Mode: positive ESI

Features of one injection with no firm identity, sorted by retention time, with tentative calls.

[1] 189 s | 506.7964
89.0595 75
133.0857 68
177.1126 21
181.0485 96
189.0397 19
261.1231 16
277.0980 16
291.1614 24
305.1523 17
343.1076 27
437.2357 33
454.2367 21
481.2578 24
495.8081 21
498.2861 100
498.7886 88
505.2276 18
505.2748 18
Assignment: Low-mass fragments fit 133.0857 C6H13O3+, 89.0595 C4H9O2+. No confident formula. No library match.

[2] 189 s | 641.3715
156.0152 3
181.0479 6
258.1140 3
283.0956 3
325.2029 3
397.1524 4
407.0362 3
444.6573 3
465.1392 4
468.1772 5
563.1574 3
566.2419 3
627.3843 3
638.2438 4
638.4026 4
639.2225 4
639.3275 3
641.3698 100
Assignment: Ion formula probably C28H58NaO14+. This ion alone may not settle the call.

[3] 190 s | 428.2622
80.0557 8
87.0446 9 C4H7O2+
89.0599 100 C4H9O2+
102.0672 32
103.0747 7 C5H11O2+
124.0805 18
131.0703 8 C6H11O3+
133.0862 92 C6H13O3+
134.0863 12
146.0908 16
155.0985 50
175.0949 10
177.1119 86 C8H17O4+
190.1267 7
199.1262 18
221.1372 23 C10H21O5+
243.1523 10
265.1598 10
Assignment: Ion formula probably C22H38NO7+. This scan alone may not settle the call. Estimated probability 0.79.

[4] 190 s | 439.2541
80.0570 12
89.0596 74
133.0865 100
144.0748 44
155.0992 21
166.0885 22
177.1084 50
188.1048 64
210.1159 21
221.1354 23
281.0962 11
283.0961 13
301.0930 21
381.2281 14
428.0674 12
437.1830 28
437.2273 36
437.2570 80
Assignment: Low-mass fragments fit 133.0865 C6H13O3+, 89.0596 C4H9O2+. No confident formula. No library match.

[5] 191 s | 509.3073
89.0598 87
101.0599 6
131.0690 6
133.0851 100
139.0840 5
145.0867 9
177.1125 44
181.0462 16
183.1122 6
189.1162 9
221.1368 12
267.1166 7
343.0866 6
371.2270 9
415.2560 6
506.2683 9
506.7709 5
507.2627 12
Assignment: Low-mass fragments fit 101.0599 C5H9O2+, 89.0598 C4H9O2+. No confident formula. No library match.

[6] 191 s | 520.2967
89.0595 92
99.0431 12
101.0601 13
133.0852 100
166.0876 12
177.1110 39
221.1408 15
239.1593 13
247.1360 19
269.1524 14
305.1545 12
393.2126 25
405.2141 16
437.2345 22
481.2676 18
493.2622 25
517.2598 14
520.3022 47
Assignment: Low-mass fragments fit 101.0601 C5H9O2+, 89.0595 C4H9O2+. No confident formula. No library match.

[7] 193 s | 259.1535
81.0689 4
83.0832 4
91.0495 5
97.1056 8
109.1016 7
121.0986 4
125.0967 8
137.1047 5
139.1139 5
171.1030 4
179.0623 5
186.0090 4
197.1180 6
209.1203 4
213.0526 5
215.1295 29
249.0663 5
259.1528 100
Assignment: Ion formula probably C13H23O5+. This scan alone may not settle the call.

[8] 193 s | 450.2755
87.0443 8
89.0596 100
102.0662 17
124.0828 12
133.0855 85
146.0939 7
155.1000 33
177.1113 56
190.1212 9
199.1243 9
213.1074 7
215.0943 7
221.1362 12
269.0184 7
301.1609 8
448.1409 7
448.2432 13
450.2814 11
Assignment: Low-mass fragments fit 102.0662 C3H8N3O+, 89.0596 C4H9O2+, 87.0443 C4H7O2+. No confident formula. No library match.

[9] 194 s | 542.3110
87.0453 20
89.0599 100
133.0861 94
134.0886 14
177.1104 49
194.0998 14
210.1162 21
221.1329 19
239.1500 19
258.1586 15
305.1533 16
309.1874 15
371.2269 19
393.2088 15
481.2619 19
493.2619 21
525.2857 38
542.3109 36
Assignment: Precursor loses NH3 to 525.2857. Low-mass fragments fit 133.0861 C6H13O3+, 89.0599 C4H9O2+. No confident formula. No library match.

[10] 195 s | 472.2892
80.0544 10
87.0440 7 C4H7O2+
89.0594 94 C4H9O2+
102.0661 15
107.0690 5
124.0809 17
133.0859 100 C6H13O3+
146.0944 10
155.0978 26
175.0970 7 C8H15O4+
177.1120 54 C8H17O4+
199.1252 31
221.1417 15 C13H19NO2+•
243.1526 16
469.2375 7
469.2783 16
470.2336 12
470.2771 7
Assignment: Ion formula probably C24H42NO8+. This scan alone may not settle the call. Estimated probability 0.77.

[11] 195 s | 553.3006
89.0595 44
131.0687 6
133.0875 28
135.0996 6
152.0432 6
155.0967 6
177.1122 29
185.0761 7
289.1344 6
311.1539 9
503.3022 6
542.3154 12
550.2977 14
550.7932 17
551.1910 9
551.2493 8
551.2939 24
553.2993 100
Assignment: Ion formula probably C29H45O10+.

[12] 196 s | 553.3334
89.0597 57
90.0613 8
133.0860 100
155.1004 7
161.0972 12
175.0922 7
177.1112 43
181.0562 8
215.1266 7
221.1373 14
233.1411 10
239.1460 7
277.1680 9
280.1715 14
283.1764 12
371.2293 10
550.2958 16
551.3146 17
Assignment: Low-mass fragments fit 133.0860 C6H13O3+, 89.0597 C4H9O2+. No confident formula. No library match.

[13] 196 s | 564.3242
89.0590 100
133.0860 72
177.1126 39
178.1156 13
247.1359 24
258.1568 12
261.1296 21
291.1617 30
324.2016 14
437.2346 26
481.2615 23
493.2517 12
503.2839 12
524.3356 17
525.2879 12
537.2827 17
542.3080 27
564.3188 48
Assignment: Low-mass fragments fit 133.0860 C6H13O3+, 89.0590 C4H9O2+. No confident formula. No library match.

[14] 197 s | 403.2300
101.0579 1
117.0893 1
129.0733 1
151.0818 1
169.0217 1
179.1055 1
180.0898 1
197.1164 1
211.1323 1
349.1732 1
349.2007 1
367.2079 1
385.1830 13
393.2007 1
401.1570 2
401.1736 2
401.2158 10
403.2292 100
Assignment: Ion formula probably C24H35O3S+. This scan alone may not settle the call.

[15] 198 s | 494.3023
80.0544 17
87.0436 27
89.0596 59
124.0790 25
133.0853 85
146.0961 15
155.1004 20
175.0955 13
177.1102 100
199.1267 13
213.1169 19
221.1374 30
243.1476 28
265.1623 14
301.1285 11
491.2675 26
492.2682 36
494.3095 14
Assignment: Low-mass fragments fit 146.0961 C10H12N+, 89.0596 C4H9O2+, 87.0436 C4H7O2+. No confident formula. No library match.

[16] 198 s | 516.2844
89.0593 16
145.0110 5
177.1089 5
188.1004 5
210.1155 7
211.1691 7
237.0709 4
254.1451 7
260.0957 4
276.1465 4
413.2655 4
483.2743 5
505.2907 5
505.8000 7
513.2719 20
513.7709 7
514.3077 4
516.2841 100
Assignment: Ion formula probably C22H46NO10S+. This scan alone may not settle the call.

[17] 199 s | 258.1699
86.0604 31 C4H8NO+
95.0855 22 C7H11+
104.0702 26 C4H10NO2+
109.1007 7 C8H13+
137.0881 6
155.1069 100 C9H15O2+
156.1103 17
240.1607 22
241.1633 4
258.1706 46 C13H24NO4+ precursor
Assignment: Likely formula C13H23NO4 ([M+H]+, ion C13H24NO4+). Estimated probability 0.78.

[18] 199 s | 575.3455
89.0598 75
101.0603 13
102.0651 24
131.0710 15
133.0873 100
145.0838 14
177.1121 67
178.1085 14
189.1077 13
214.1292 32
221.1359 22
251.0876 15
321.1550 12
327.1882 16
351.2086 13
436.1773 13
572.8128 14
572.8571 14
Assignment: Low-mass fragments fit 101.0603 C5H9O2+, 89.0598 C4H9O2+. No confident formula. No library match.

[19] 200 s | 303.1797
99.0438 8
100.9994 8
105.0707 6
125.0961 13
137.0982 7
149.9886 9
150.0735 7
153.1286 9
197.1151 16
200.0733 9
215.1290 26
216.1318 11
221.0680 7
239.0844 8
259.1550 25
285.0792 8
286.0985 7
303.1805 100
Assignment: Ion formula probably C15H27O6+. This scan alone may not settle the call.

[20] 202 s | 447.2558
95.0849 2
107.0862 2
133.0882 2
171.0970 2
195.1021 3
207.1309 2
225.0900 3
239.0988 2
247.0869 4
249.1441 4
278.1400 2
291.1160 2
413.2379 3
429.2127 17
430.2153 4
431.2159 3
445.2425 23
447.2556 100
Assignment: Low-mass fragments fit 95.0849 C7H11+. No confident formula. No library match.

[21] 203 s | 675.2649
137.0604 6 C8H9O2+
151.0389 100 C8H7O3+
152.0422 14
169.0495 10 C8H9O4+
181.0483 5
295.0782 5
313.0909 54 C14H17O8+
314.0989 5
327.1608 8
Assignment: [M+H]+ of C34H42O14; a weak lead is COc1cc(CC(CO)C(CO)Cc2ccc(OC3OC(COC(=O)c4ccc(O)c(OC)c4)C(O)C(O)C3O)c(OC)c2)ccc1O or something close to it. Likely class: Lignan glycosides. Estimated probability 0.52.
Candidates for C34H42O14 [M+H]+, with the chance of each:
COc1cc(CC(CO)C(CO)Cc2ccc(OC3OC(COC(=O)c4ccc(O)c(OC)c4)C(O)C(O)C3O)c(OC)c2)ccc1O 41%
something else 59%

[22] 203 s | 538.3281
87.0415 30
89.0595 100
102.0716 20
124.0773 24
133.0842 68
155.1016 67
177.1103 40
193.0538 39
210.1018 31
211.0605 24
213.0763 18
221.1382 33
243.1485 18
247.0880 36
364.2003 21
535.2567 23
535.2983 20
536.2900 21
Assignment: Low-mass fragments fit 89.0595 C4H9O2+. No confident formula. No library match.

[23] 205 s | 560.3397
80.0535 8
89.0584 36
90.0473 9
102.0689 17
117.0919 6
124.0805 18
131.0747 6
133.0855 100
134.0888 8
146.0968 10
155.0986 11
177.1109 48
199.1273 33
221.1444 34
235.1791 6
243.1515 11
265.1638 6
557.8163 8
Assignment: Ion formula probably C28H50NO10+. This scan alone may not settle the call.

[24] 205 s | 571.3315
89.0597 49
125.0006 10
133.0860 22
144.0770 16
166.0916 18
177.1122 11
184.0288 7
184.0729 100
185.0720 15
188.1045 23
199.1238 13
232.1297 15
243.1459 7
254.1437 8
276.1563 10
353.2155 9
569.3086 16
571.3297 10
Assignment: Low-mass fragments fit 133.0860 C6H13O3+, 89.0597 C4H9O2+. No confident formula. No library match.

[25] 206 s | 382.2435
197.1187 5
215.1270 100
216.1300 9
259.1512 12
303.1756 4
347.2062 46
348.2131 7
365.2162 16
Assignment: Likely formula C17H32O8 ([M+NH4]+, ion C17H36NO8+). Much of the strong signal is not assigned to this ion.
